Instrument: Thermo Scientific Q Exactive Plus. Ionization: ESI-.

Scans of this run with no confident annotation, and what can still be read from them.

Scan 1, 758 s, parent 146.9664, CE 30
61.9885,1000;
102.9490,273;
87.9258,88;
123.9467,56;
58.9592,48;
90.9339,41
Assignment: Likely inorganic or metal-containing ion. This scan alone may not settle the call.

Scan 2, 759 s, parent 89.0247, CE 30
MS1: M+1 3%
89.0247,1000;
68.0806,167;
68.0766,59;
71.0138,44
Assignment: C3H5O3-; most likely C3H6O3 as [M-H]-. No structure assigned.

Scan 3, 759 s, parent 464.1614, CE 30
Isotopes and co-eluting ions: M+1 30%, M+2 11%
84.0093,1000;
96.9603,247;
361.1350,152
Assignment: No confident match or formula.

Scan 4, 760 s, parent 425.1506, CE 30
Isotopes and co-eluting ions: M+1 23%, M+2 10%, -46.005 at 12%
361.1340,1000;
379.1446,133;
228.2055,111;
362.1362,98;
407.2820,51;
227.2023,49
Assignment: Losses from the precursor: CH2O2 to 379.1446, CH2O2 + H2O to 361.1340. Tentative formulas, best first: C18H25N4O6S- (score 0.45, explains 65%).

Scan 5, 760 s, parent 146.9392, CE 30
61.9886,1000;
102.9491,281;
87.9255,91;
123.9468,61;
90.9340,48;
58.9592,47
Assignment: Likely inorganic or metal-containing ion. The spectrum may be mixed.

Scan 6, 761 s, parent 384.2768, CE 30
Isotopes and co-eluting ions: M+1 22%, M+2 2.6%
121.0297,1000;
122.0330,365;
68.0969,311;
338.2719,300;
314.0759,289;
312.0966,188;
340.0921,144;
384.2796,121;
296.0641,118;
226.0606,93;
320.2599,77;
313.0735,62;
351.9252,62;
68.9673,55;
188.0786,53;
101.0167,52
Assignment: Ion formula probably C21H38NO5-.

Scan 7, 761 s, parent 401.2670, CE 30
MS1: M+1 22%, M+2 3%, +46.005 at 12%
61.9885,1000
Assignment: Ion formula probably C20H37N2O6-.

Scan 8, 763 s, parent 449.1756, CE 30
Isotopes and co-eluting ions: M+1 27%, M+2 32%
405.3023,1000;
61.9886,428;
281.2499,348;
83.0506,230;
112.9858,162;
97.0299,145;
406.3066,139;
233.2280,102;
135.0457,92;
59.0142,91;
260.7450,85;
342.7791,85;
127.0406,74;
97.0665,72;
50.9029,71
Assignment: Unassigned.

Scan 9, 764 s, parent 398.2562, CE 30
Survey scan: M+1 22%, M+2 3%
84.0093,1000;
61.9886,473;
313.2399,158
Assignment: Tentative formulas, best first: C21H36NO6- (score 0.70, explains 100%).

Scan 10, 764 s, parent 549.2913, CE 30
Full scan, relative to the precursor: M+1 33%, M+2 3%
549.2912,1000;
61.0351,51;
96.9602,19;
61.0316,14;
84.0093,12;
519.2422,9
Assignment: Ion formula probably C30H45O7S-.

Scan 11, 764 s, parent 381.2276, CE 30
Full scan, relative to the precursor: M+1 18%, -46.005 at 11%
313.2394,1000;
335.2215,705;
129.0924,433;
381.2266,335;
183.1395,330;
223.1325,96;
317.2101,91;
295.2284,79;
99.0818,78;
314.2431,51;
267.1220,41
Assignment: Ion formula probably C19H34NaO6-. Another ion of the same compound would help confirm this.
Peak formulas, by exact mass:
  381.2266: C19H34NaO6- (precursor)
  335.2215: C18H32NaO4- loss of CH2O2
  317.2101: C18H30NaO3- loss of CH2O2 + H2O
  313.2394: C18H33O4- loss of CHNaO2
  295.2284: C18H31O3- loss of CH3NaO3
  267.1220: C12H20NaO5-
  183.1395: C11H19O2-
  129.0924: C7H13O2-
  99.0818: C6H11O-

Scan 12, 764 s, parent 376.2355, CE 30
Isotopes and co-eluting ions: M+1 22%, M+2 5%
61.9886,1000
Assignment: Ion formula C18H34NO7-; adduct and structure open. This scan alone may not settle the call.

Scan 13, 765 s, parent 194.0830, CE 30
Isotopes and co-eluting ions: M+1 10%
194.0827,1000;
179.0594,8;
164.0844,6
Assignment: C10H12NO3-; most likely C10H13NO3 as [M-H]-. No structure assigned.
Peak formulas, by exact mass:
  194.0827: C10H12NO3- (precursor)
  179.0594: C9H9NO3-•

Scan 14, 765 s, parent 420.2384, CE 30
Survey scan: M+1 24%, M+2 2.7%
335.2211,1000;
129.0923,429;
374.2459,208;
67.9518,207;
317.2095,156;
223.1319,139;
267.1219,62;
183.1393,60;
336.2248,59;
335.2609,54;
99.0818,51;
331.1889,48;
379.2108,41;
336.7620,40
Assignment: Unassigned.

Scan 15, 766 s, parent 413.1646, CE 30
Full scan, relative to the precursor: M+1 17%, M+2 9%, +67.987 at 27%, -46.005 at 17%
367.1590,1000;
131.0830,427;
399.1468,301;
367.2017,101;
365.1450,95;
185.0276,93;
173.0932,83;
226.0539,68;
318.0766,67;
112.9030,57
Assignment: Ion formula probably C20H29O7S-.
Peak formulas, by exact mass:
  399.1468: C19H27O7S- loss of CH2
  367.1590: C19H27O5S- loss of CH2O2
  185.0276: C8H9O3S-

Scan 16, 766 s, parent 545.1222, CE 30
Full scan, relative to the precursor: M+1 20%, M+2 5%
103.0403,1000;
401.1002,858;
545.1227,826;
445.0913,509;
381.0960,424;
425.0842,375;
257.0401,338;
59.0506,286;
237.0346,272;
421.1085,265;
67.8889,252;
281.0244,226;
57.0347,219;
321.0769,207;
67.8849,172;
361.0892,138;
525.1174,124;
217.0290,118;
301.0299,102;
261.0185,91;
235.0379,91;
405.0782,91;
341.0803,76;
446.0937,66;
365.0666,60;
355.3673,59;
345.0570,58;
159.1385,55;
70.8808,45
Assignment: No annotation.
